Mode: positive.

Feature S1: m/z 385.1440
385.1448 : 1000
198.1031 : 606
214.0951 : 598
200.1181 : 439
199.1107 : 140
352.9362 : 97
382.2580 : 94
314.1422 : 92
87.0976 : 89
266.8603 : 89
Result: Best ion formula, uncertain: C18H21N6O2S+. tR 236 s.
Candidates for C18H20N6O2S [M+H]+, with the chance of each: Cc1cc(N)nc(NS(=O)(=O)N2CCn3c(-c4ccccc4)cnc3C2)c1: 0.10; something else: 0.90
Peaks: 198.1031 C12H12N3+; 199.1107 C14H15O+; 200.1181 C12H14N3+; 214.0951 C10H10N6+•; 314.1422 C16H20N5S+ (loss of C2HNO2); 385.1448 C18H21N6O2S+ precursor

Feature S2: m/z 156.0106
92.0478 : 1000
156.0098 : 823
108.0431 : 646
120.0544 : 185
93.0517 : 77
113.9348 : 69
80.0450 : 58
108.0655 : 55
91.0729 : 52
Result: Best ion formula, uncertain: C6H6NO2S+. This scan alone may not settle the call. tR 167 s.

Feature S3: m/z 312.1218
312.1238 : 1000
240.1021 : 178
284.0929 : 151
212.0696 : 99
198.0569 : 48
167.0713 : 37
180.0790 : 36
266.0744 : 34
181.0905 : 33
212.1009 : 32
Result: Best ion formula, uncertain: C18H18NO4+. This scan alone may not settle the call. tR 240 s.
Peaks: 212.0696 C13H10NO2+; 240.1021 C15H14NO2+ (loss of C3H4O2); 284.0929 C16H14NO4+ (loss of C2H4); 312.1238 C18H18NO4+ precursor

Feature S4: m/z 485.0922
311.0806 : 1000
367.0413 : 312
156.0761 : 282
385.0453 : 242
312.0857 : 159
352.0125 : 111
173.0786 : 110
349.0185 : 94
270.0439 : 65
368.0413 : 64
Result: By mass alone: 156.0761 C6H10N3O2+. tR 207 s.

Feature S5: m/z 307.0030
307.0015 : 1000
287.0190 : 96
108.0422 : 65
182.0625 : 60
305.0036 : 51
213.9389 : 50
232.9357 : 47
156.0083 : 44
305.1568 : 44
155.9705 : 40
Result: The ion is C10H9ClN4NaO2S+. Another ion of the same compound would help confirm this. tR 167 s.

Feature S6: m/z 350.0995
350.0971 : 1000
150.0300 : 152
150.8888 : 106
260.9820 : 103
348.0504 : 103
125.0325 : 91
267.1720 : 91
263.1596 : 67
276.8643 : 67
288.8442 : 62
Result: Best ion formula, uncertain: C18H17NNaO5+. This scan alone may not settle the call. tR 242 s.

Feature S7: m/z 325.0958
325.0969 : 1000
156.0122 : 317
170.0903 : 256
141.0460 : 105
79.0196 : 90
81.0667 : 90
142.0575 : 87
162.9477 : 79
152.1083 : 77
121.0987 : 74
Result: The ion is C13H17N4O4S+. This scan alone may not settle the call. tR 231 s.

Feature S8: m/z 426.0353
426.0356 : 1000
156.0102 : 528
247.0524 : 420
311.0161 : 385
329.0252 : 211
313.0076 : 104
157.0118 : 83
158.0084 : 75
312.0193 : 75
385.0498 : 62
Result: Likely formula C15H15N5O4S3 ([M+H]+, ion C15H16N5O4S3+). This scan alone may not settle the call. tR 209 s.
Candidates for C15H15N5O4S3 [M+H]+, with the chance of each: Cc1nnc(NS(=O)(=O)c2ccc(NS(=O)(=O)c3ccc(N)cc3)cc2)s1 (in silico): 0.16; something else: 0.84
Peaks: 156.0102 C6H6NO2S+; 247.0524 C12H11N2O2S+; 311.0161 C12H11N2O4S2+; 329.0252 C10H11N5O4S2+•; 426.0356 C15H16N5O4S3+ precursor

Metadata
Source given for the study: Homo sapiens
MS platform: maXis
Study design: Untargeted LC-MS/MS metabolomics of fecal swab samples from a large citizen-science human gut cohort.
Project: AmericanGut3K dataset
Accession: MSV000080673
